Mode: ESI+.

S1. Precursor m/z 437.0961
intense: [230.042 [C10H9NNaO4+]]
moderate: [162.054 [C9H8NO2+], 231.046, 208.059, 246.006, 282.028, 264.016]
faint: [163.057, 248.053, 232.050, 300.040]
Ion formula probably C20H18N2NaO8+. (p = 0.87). Retention time: 2.1 min.

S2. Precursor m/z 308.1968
intense: [308.196 [precursor], 137.107 [C8H13N2+ (loss of C8H13NO3)], 221.165 [C13H21N2O+ (loss of C3H5NO2)], 264.206 [C15H26N3O+ (loss of CO2)]]
moderate: [266.186 [C14H24N3O2+ (loss of C2H2O)], 262.191 [C15H24N3O+ (loss of CH2O2)], 121.029 [C7H5O2+ (loss of C9H21N3O)], 100.076 [C5H10NO+], 138.108, 84.080 [C5H10N+], 220.182, 151.041, 265.205]
faint: [222.166, 267.188, 129.104, 290.186 [C16H24N3O2+ (loss of H2O)], 136.037]
C16H26N3O3+; most likely C16H25N3O3 as [M+H]+. No structure assigned. Likely class: Carboxylic acids and derivatives. A better scan would help confirm this. (p = 0.75). Retention time: 1.6 min.

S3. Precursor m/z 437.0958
intense: [230.042 [C10H9NNaO4+]]
moderate: [162.054 [C9H8NO2+], 231.045, 264.017, 208.060, 246.006, 282.029]
faint: [163.058]
Ion formula probably C20H18N2NaO8+. (p = 0.87). Retention time: 2.2 min.

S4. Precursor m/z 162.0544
intense: [120.080, 103.054 [C8H7+ (loss of CHNO2)]]
moderate: [91.054 [C7H7+ (loss of C2HNO2)], 116.050 [C8H6N+ (loss of CH2O2)], 77.039 [C6H5+ (loss of C3H3NO2)], 93.070, 107.048 [C7H7O+ (loss of C2HNO)], 117.060, 79.055 [C6H7+ (loss of C3HNO2)], 162.055 [precursor], 105.044]
faint: [95.050 [C6H7O+ (loss of C3HNO)], 134.057, 144.046, 130.068, 70.065]
C9H8NO2+; most likely C9H7NO2 as [M+H]+. No structure assigned. (p = 0.78). Retention time: 0.6 min.
Candidates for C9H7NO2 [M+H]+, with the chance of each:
- 2,8-Quinolinediol, O=c1ccc2cccc(O)c2[nH]1, p=0.07
- Jineol, Oc1cnc2c(O)cccc2c1, p=0.07
- something else, p=0.86

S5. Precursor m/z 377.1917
intense: [218.101 [C9H16NO5+ (loss of C7H13NO3)], 130.049 [C5H8NO3+], 117.054 [C5H9O3+]]
moderate: [136.074 [C8H10NO+], 154.086 [C8H12NO2+], 84.045 [C4H6NO+], 190.105 [C8H16NO4+ (loss of C8H13NO4)], 170.082 [C8H12NO3+], 74.060 [C3H8NO+], 86.097 [C5H12N+], 188.091 [C8H14NO4+ (loss of C8H15NO4)], 202.106 [C9H16NO4+ (loss of C7H13NO4)], 183.111 [C9H15N2O2+ (loss of C7H14O6)], 99.044 [C5H7O2+], 219.106, 100.076 [C5H10NO+], 129.101 [C6H13N2O+], 124.077 [C7H10NO+]]
C16H29N2O8+; most likely C16H28N2O8 as [M+H]+. No structure assigned. (p = 0.89). Retention time: 2.5 min.

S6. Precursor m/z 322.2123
intense: [322.212 [precursor], 278.222 [C16H28N3O+ (loss of CO2)], 151.122 [C9H15N2+ (loss of C8H13NO3)]]
moderate: [280.201 [C15H26N3O2+ (loss of C2H2O)], 235.180 [C14H23N2O+ (loss of C3H5NO2)], 276.207 [C16H26N3O+ (loss of CH2O2)], 234.196 [C14H24N3+ (loss of C3H4O3)], 279.223]
faint: [219.185 [C14H23N2+ (loss of C3H5NO3)], 281.204, 236.182, 304.198 [C17H26N3O2+ (loss of H2O)], 129.101 [C6H13N2O+ (loss of C11H15NO2)], 236.213, 152.124, 86.096 [C5H12N+], 128.106 [C7H14NO+ (loss of C10H14N2O2)], 260.210 [C16H26N3+ (loss of CH2O3)]]
Ion formula probably C17H28N3O3+. A better scan would help confirm this. (p = 0.76). Retention time: 2.6 min.
Candidates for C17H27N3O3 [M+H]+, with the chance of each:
- CC(=O)NC(CCCCNCCCCc1cccnc1)C(=O)O (in silico), p=0.12
- something else, p=0.88

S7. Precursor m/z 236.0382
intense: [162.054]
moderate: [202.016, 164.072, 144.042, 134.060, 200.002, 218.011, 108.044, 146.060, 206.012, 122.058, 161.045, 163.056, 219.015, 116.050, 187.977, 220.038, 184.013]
Small ions: 116.050 C8H6N+. Ranked ion formulas (unconfirmed): C11H10NO3S+ (score 0.39, explains 47%). Retention time: 2.1 min.

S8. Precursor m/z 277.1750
intense: [100.075 [C5H10NO+ (loss of C7H15NO4)], 118.086 [C5H12NO2+ (loss of C7H13NO3)]]
moderate: [136.076 [C8H10NO+ (loss of C4H15NO4)], 101.077, 82.065 [C5H8N+ (loss of C7H17NO5)], 84.081 [C5H10N+ (loss of C7H15NO5)], 72.081 [C4H10N+], 144.078, 128.069 [C6H10NO2+ (loss of C6H15NO3)], 70.065 [C4H8N+], 91.053 [C7H7+ (loss of C5H18N2O5)]]
faint: [80.050 [C5H6N+ (loss of C7H19NO5)], 86.096 [C5H12N+ (loss of C7H13NO5)], 119.086 [C9H11+ (loss of C3H14N2O5)], 129.100 [C6H13N2O+ (loss of C6H12O4)], 187.146, 119.046 [C3H7N2O3+ (loss of C9H18O2)], 116.072 [C5H10NO2+ (loss of C7H15NO3)]]
C12H25N2O5+; most likely C12H24N2O5 as [M+H]+. No structure assigned. Likely class: Carboxylic acids and derivatives. A better scan would help confirm this. (p = 0.86). Retention time: 1.1 min.

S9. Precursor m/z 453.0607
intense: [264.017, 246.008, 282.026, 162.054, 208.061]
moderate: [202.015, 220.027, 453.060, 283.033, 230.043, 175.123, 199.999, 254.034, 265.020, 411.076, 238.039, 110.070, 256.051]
Ranked ion formulas (unconfirmed): C18H17N2O10S+ (score 0.33, explains 88%). Retention time: 2.2 min.

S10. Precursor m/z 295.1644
intense: [136.075 [C8H10NO+ (loss of C7H13NO3)], 206.116 [C12H16NO2+ (loss of C3H7NO2)]]
moderate: [107.049 [C7H7O+ (loss of C8H16N2O3)], 119.049 [C8H7O+ (loss of C7H16N2O3)], 278.173, 91.054 [C7H7+], 137.078, 120.044 [C7H6NO+ (loss of C8H17NO3)]]
faint: [84.081 [C5H10N+], 110.070, 102.091, 149.059, 121.064, 154.121, 120.080, 130.087, 207.124, 86.096]
Likely H-Tyr-Leu-OH, CC(C)CC(NC(=O)C(N)Cc1ccc(O)cc1)C(=O)O or a close isomer (C15H22N2O4, [M+H]+). Likely class: Carboxylic acids and derivatives. A better scan would help confirm this. (p = 0.86). Retention time: 2.6 min.
Candidates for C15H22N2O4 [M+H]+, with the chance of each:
- H-Tyr-Leu-OH, CC(C)CC(NC(=O)C(N)Cc1ccc(O)cc1)C(=O)O, p=0.33
- H-Tyr-Ile-OH, CCC(C)C(NC(=O)C(N)Cc1ccc(O)cc1)C(=O)O, p=0.08
- something else, p=0.59

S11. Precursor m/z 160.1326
intense: [114.128 [C7H16N+ (loss of CH2O2)], 84.081 [C5H10N+ (loss of C3H8O2)], 85.088]
moderate: [99.054, 70.066 [C4H8N+ (loss of C4H10O2)], 93.044, 115.128, 82.029, 132.069, 91.054, 143.075, 98.063, 104.048, 100.073, 115.054, 134.059, 82.065 [C5H8N+ (loss of C3H10O2)], 134.091]
Composition C8H18NO2+; not identified further. Likely class: Carboxylic acids and derivatives. A better scan would help confirm this. (p = 0.98). Retention time: 0.4 min.

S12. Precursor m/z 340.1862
intense: [147.055 [C8H7N2O+ (loss of C8H19NO4)]]
moderate: [121.076 [C7H9N2+], 322.176 [C16H24N3O4+ (loss of H2O)], 119.060 [C7H7N2+], 178.071 [C6H12NO5+ (loss of C10H14N2)], 148.057, 163.085 [C9H11N2O+ (loss of C7H15NO4)], 340.185 [precursor], 278.152 [C14H20N3O3+ (loss of C2H6O2)], 94.065 [C6H8N+]]
faint: [147.091 [C9H11N2+ (loss of C7H15NO5)], 181.096, 209.128, 323.179, 165.068, 116.070, 136.077, 145.074]
C16H26N3O5+; most likely C16H25N3O5 as [M+H]+. No structure assigned. A better scan would help confirm this. (p = 0.78). Retention time: 2.5 min.

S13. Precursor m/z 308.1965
intense: [137.106 [C8H13N2+ (loss of C8H13NO3)], 308.195 [precursor], 264.207 [C15H26N3O+ (loss of CO2)], 221.165 [C13H21N2O+ (loss of C3H5NO2)]]
moderate: [121.028 [C7H5O2+ (loss of C9H21N3O)], 266.185 [C14H24N3O2+ (loss of C2H2O)], 84.080 [C5H10N+], 262.190 [C15H24N3O+ (loss of CH2O2)], 110.073, 138.110, 265.210, 146.060 [C9H8NO+ (loss of C7H18N2O2)], 220.181 [C13H22N3+ (loss of C3H4O3)], 150.053, 149.102, 136.072 [C3H10N3O3+ (loss of C13H16)], 123.077 [C3H11N2O3+ (loss of C13H15N)], 104.051]
C16H26N3O3+; most likely C16H25N3O3 as [M+H]+. No structure assigned. A better scan would help confirm this. (p = 0.80). Retention time: 1.3 min.

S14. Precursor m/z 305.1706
intense: [100.075 [C5H10NO+], 137.107 [C8H13N2+ (loss of C5H12O6)]]
moderate: [146.081 [C6H12NO3+ (loss of C7H13NO3)], 264.207, 132.102 [C6H14NO2+ (loss of C7H11NO4)], 221.168, 82.066 [C5H8N+], 259.165 [C12H23N2O4+ (loss of CH2O2)], 262.190, 84.082 [C5H10N+], 266.189, 72.082 [C4H10N+], 134.061 [C8H8NO+ (loss of C5H17NO5)], 156.069, 128.068, 222.195, 152.068, 162.054 [C9H8NO2+ (loss of C4H17NO4)]]
C13H25N2O6+; most likely C13H24N2O6 as [M+H]+. No structure assigned. (p = 0.86). Retention time: 1.4 min.

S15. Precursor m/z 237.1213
intense: [120.079 [C8H10N+ (loss of C4H7NO3)]]
moderate: [166.085 [C9H12NO2+ (loss of C3H5NO)], 103.053 [C8H7+ (loss of C4H10N2O3)], 144.080 [C10H10N+ (loss of C2H7NO3)], 121.082, 107.048 [C7H7O+ (loss of C5H10N2O2)], 132.080 [C9H10N+ (loss of C3H7NO3)], 123.080 [C8H11O+ (loss of C4H6N2O2)], 149.058 [C9H9O2+ (loss of C3H8N2O)], 148.078, 121.066]
faint: [165.063, 131.050, 192.095, 235.141]
C12H17N2O3+; most likely C12H16N2O3 as [M+H]+. No structure assigned. Likely class: Carboxylic acids and derivatives. A better scan would help confirm this. (p = 0.86). Retention time: 1.2 min.
Candidates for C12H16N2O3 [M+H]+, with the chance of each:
- 2-(ethylcarbamoylamino)-3-phenylpropanoic acid, CCNC(=O)NC(Cc1ccccc1)C(=O)O, p=0.11
- Ala-phe, CC(N)C(=O)NC(Cc1ccccc1)C(=O)O, p=0.09
- beta-Ala-Phe, NCCC(=O)NC(Cc1ccccc1)C(=O)O, p=0.04
- something else, p=0.76

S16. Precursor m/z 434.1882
intense: [434.188 [precursor], 169.097 [C8H13N2O2+], 201.069]
moderate: [127.086 [C6H11N2O+], 323.154, 392.179 [C15H30N5O3S2+ (loss of C2H2O)], 416.177 [C17H30N5O3S2+ (loss of H2O)], 257.197 [C12H25N4O2+ (loss of C5H7NO2S2)], 272.143 [C12H22N3O2S+ (loss of C5H10N2O2S)], 240.170 [C12H22N3O2+ (loss of C5H10N2O2S2)], 170.099, 289.167, 306.130 [C12H24N3O2S2+ (loss of C5H8N2O2)], 374.172, 159.057 [C6H11N2OS+], 235.056, 183.112 [C9H15N2O2+], 393.184]
C17H32N5O4S2+; most likely C17H31N5O4S2 as [M+H]+. No structure assigned. A better scan would help confirm this. (p = 0.81). Retention time: 0.5 min.

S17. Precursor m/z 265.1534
intense: [162.054 [C9H8NO2+ (loss of C5H13NO)], 120.081 [C8H10N+ (loss of C6H11NO3)]]
moderate: [144.045 [C9H6NO+ (loss of C5H15NO2)], 231.075, 103.053 [C8H7+ (loss of C6H14N2O3)], 151.122 [C9H15N2+ (loss of C5H6O3)], 121.084, 246.101, 134.060 [C8H8NO+ (loss of C6H13NO2)], 96.045 [C5H6NO+ (loss of C9H15NO2)], 163.057, 202.018, 123.080 [C8H11O+ (loss of C6H10N2O2)], 119.085 [C9H11+ (loss of C5H10N2O3)], 116.073, 84.079 [C5H10N+ (loss of C9H11NO3)], 224.050, 136.076 [C8H10NO+ (loss of C6H11NO2)]]
Ion formula probably C14H21N2O3+. (p = 0.76). Retention time: 2.3 min.

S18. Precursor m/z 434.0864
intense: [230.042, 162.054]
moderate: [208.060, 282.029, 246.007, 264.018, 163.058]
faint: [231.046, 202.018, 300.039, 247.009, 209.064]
Ranked ion formulas (unconfirmed): C15H20N3O10S+ (score 0.34, explains 100%). Retention time: 2.2 min.

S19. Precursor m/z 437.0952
intense: [230.042 [C10H9NNaO4+]]
moderate: [162.054 [C9H8NO2+], 231.045, 208.059, 282.027, 246.006, 264.017]
faint: [163.059, 232.049, 209.063]
Ion formula probably C20H18N2NaO8+. (p = 0.87). Retention time: 2.1 min.

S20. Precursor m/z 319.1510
intense: [277.129 [C13H17N4O3+ (loss of CH2N2)], 151.122 [C9H15N2+ (loss of C5H4N4O3)], 259.119 [C13H15N4O2+ (loss of CH4N2O)], 278.223, 231.077 [C12H11N2O3+ (loss of C2H8N4)], 302.125 [C14H16N5O3+ (loss of NH3)]]
moderate: [284.113 [C14H14N5O2+ (loss of H2O + NH3)], 235.181, 280.203, 278.131, 132.044 [C8H6NO+ (loss of C6H13N5O2)], 276.206, 319.149 [precursor], 233.140 [C12H17N4O+ (loss of C2H2N2O2)], 151.061 [C6H7N4O+ (loss of C8H12N2O2)], 150.054 [C8H8NO2+ (loss of C6H11N5O)], 234.193, 86.096 [C5H12N+]]
Ion formula probably C14H19N6O3+. A better scan would help confirm this. (p = 0.75). Retention time: 2.6 min.

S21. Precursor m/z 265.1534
intense: [120.080 [C8H10N+ (loss of C6H11NO3)], 162.055 [C9H8NO2+ (loss of C5H13NO)]]
moderate: [103.054 [C8H7+ (loss of C6H14N2O3)], 231.075, 110.071, 246.004, 208.062, 121.085, 246.094, 218.018, 184.009, 84.083, 220.038]
faint: [206.011, 170.060 [C11H8NO+ (loss of C3H13NO2)], 96.047, 123.081 [C8H11O+ (loss of C6H10N2O2)], 247.011]
C14H21N2O3+; most likely C14H20N2O3 as [M+H]+. No structure assigned. Likely class: Carboxylic acids and derivatives. (p = 0.87). Retention time: 2.3 min.

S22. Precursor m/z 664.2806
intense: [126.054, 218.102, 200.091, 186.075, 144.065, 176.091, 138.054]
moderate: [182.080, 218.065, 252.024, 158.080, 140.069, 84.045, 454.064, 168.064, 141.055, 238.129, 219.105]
Small ions: 84.045 C4H6NO+. Ranked ion formulas (unconfirmed): C29H46NO16+ (score 0.35, explains 94%). Retention time: 2.3 min.

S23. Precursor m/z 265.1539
intense: [120.080 [C8H10N+ (loss of C6H11NO3)], 72.081 [C4H10N+ (loss of C10H11NO3)]]
moderate: [166.087 [C9H12NO2+ (loss of C5H9NO)], 247.067, 177.066 [C9H9N2O2+ (loss of C5H12O)], 221.054, 133.099 [C10H13+ (loss of C4H8N2O3)], 84.079 [C5H10N+ (loss of C9H11NO3)], 110.073, 221.163 [C13H21N2O+ (loss of CO2)], 123.083, 141.104 [C7H13N2O+ (loss of C7H8O2)], 203.044, 218.082, 205.081, 93.069 [C7H9+ (loss of C7H12N2O3)], 121.068, 163.086 [C9H11N2O+ (loss of C5H10O2)]]
[M+H]+ of C14H20N2O3; a weak lead is Valylphenylalanine, CC(C)C(N)C(=O)NC(Cc1ccccc1)C(=O)O or something close to it. Likely class: Carboxylic acids and derivatives. (p = 0.59). Retention time: 2.5 min.
Candidates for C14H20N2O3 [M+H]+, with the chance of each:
- Valylphenylalanine, CC(C)C(N)C(=O)NC(Cc1ccccc1)C(=O)O, p=0.15
- something else, p=0.85

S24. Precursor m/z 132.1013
intense: [86.096 [C5H12N+ (loss of CH2O2)]]
moderate: [69.070 [C5H9+ (loss of CH5NO2)], 87.101, 106.066, 84.082]
C6H14NO2+; most likely C6H13NO2 as [M+H]+. No structure assigned. Likely class: Carboxylic acids and derivatives. (p = 0.75). Retention time: 0.4 min.
Candidates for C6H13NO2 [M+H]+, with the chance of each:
- Isoleucine, CCC(C)C(N)C(=O)O, p=0.18
- Leucine, CC(C)CC(N)C(=O)O, p=0.08
- Norleucine, CCCCC(N)C(=O)O, p=0.05
- something else, p=0.69

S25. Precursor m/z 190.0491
intense: [162.054 [C9H8NO2+ (loss of CO)], 144.044 [C9H6NO+ (loss of CH2O2)], 116.049 [C8H6N+ (loss of C2H2O3)]]
moderate: [134.059 [C8H8NO+ (loss of C2O2)], 148.040 [C8H6NO2+ (loss of C2H2O)], 92.050 [C6H6N+ (loss of C4H2O3)], 89.038 [C7H5+ (loss of C3H3NO3)], 161.045, 146.059 [C9H8NO+ (loss of CO2)], 142.066, 163.058, 133.051, 115.053 [C9H7+ (loss of CHNO3)], 164.068, 107.049 [C7H7O+ (loss of C3HNO2)]]
faint: [135.062, 118.062, 117.053]
[M+H]+ of C10H7NO3; best candidate, uncertain: Kynurenic acid, O=C(O)c1cc(=O)c2ccccc2[nH]1. Likely class: Quinolines and derivatives. (p = 0.68). Retention time: 2.2 min.
Candidates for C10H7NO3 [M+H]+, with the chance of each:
- Kynurenic acid, O=C(O)c1cc(=O)c2ccccc2[nH]1, p=0.68
- 8-hydroxy-2-quinolinecarboxylic acid, O=C(O)c1ccc2cccc(O)c2n1, p=0.05
- something else, p=0.27

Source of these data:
Source: Mus musculus
MS platform: maXis
Preparation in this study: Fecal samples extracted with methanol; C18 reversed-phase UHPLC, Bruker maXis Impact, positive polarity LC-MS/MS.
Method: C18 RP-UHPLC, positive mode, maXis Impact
Extract: methanol
Material: feces
Dataset: SEED Mouse Fecal
